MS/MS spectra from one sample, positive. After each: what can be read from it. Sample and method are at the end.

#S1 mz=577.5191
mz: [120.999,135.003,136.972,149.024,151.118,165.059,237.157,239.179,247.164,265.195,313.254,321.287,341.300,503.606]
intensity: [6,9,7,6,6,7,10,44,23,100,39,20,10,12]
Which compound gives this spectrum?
Main product ions: 313.254 C22H33O+, 265.195 C20H25+, 239.179 C18H23+. Ion formula probably C37H69O4+. Estimated probability 0.78. RT 71.4 min.

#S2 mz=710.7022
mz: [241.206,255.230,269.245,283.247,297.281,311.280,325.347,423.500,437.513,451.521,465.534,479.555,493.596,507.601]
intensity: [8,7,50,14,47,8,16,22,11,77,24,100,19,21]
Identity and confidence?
Peaks explained: 479.555 C34H71+, 325.347 C22H45O+. Ion formula probably C45H92NO4+. RT 71.5 min.

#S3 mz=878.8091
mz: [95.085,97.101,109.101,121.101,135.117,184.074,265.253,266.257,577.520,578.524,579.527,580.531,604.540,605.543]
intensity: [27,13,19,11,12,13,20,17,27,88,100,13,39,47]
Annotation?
By mass alone: 135.117 C10H15+, 121.101 C9H13+, 109.101 C8H13+, 97.101 C7H13+, 95.085 C7H11+. No formula scored well. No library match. RT 71.1 min.

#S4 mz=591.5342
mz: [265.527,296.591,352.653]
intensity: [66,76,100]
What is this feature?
Ion formula C38H71O4+; adduct and structure open. A better scan would help confirm this. RT 71.6 min.

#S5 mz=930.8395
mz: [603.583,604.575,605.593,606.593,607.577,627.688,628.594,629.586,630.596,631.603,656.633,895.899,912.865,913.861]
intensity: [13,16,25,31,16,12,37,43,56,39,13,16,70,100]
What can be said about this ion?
Ion formula probably C59H110NO6+. The selected precursor is its M+2 isotope peak. RT 71.5 min.

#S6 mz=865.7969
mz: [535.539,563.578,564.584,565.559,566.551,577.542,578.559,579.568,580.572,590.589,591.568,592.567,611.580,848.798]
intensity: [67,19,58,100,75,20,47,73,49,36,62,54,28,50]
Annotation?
Ion formula probably C53H105N2O6+. This ion alone may not settle the call. RT 70.9 min.

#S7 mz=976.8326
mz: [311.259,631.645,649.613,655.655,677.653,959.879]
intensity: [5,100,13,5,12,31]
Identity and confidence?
Fragments: 649.613 C42H81O4+, 311.259 C19H35O3+. Ion formula probably C63H110NO6+. RT 70.9 min.

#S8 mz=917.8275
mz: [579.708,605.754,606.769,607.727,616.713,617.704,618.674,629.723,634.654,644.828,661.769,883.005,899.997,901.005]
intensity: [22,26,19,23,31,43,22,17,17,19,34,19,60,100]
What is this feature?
Ion formula probably C57H109N2O6+. A better scan would help confirm this. RT 71.1 min.

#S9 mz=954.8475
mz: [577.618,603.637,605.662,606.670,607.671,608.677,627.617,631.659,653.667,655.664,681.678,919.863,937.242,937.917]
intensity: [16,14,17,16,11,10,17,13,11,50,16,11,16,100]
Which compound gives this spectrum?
Assigned ions: 681.678 C44H89O4+, 605.662 C42H85O+. Ion formula probably C61H112NO6+. RT 71.5 min.

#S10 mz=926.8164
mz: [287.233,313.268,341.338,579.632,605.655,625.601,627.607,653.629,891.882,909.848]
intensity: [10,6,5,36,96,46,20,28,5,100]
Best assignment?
Ion formula C59H108NO6+; adduct and structure open. A better scan would help confirm this. RT 71.2 min.

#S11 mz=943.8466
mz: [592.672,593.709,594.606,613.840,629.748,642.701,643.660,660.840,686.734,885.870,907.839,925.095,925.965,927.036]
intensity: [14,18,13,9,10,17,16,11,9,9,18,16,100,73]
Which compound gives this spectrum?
Ion formula probably C59H111N2O6+. This ion alone may not settle the call. RT 71.3 min.

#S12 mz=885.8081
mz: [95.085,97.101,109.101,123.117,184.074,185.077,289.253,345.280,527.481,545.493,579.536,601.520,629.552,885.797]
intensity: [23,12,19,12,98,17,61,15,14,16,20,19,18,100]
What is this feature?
By mass alone: 123.117 C9H15+, 109.101 C8H13+, 97.101 C7H13+, 95.085 C7H11+. No formula scored well. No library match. RT 71.5 min.

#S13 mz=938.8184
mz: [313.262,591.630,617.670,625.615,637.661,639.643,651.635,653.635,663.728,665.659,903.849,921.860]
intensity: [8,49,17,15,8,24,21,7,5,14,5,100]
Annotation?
Assigned ions: 639.643 C45H83O+, 625.615 C40H81O4+. Ion formula probably C60H108NO6+. RT 70.8 min.

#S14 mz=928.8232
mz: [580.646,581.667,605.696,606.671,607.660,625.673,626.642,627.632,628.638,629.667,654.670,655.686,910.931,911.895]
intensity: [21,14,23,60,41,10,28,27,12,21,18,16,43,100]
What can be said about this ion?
Ion formula C59H108NO6+; adduct and structure open. The selected precursor is its M+2 isotope peak. RT 71.2 min.

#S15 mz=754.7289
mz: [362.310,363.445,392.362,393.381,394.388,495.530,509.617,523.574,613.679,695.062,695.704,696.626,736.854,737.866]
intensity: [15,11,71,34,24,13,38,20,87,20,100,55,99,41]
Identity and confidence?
Ion formula probably C47H96NO5+. A better scan would help confirm this. RT 71.0 min.

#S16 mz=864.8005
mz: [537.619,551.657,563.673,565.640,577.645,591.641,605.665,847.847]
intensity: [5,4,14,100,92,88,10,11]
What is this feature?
Ion formula probably C54H106NO6+. A better scan would help confirm this. RT 71.4 min.

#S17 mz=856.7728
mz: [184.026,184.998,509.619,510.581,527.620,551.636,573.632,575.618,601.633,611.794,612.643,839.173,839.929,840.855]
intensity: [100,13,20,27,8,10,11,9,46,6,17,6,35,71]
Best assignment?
Ion formula probably C55H102NO5+. A better scan would help confirm this. Some main peaks are unassigned, so the spectrum may be mixed. RT 70.9 min.

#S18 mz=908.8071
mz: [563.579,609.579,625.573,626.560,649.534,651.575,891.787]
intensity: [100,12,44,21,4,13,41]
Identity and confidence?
Ion formula probably C59H106NO5+. This ion alone may not settle the call. RT 71.3 min.

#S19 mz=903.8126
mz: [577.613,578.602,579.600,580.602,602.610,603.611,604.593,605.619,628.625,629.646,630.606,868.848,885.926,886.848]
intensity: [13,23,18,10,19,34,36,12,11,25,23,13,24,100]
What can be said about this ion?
Ion formula probably C56H107N2O6+. This ion alone may not settle the call. RT 70.8 min.

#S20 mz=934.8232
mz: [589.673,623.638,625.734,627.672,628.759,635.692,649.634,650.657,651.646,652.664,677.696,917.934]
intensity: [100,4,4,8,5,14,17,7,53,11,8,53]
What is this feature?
Ion formula probably C61H108NO5+. RT 71.5 min.

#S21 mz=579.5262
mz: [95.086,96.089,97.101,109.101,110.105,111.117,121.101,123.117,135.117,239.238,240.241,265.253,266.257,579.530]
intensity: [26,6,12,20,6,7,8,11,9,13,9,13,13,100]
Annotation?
By mass alone: 135.117 C10H15+, 123.117 C9H15+, 109.101 C8H13+, 97.101 C7H13+, 95.086 C7H11+. Ranked ion formulas (unconfirmed): C39H67N2O+ 0.13. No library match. RT 71.2 min.

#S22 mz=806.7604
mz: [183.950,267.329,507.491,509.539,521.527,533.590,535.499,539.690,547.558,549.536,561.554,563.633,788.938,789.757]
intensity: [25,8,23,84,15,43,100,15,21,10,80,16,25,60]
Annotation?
Ion formula probably C51H100NO5+. RT 71.1 min.

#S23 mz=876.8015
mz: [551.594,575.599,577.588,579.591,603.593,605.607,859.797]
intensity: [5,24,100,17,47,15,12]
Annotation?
Ion formula C55H106NO6+; adduct and structure open. A better scan would help confirm this. RT 71.4 min.

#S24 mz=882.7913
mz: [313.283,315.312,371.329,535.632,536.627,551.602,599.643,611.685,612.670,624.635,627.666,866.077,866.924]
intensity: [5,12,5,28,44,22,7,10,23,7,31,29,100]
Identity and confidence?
Ion formula probably C57H104NO5+. A better scan would help confirm this. Some main peaks are unassigned, so the spectrum may be mixed. RT 71.0 min.

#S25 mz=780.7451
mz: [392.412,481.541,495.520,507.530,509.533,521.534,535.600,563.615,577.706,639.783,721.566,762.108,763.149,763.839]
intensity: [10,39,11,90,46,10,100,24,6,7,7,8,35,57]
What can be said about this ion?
Ion formula probably C49H98NO5+. RT 71.0 min.

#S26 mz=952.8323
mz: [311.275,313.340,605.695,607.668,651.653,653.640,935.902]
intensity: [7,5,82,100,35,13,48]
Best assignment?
Ion formula probably C61H110NO6+. RT 71.5 min.

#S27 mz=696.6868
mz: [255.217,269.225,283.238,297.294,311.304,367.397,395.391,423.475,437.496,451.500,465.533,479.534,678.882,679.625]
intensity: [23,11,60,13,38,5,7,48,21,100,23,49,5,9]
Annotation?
Ion formula probably C44H90NO4+. RT 71.1 min.

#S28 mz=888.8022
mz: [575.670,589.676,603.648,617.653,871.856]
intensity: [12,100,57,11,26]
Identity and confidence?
Ion formula C56H106NO6+; adduct and structure open. A better scan would help confirm this. RT 70.8 min.

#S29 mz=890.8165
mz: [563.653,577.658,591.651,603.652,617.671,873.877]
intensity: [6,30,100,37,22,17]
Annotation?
Ion formula C56H108NO6+; adduct and structure open. A better scan would help confirm this. RT 71.4 min.

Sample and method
Organism or sample type: Homo sapiens
Instrument: LTQ Orbitrap Velos
Treatment: mock infection
Method: lipidomics, positive mode
Material: Calu-3 2B4 cells
Time: 12 hours
Study: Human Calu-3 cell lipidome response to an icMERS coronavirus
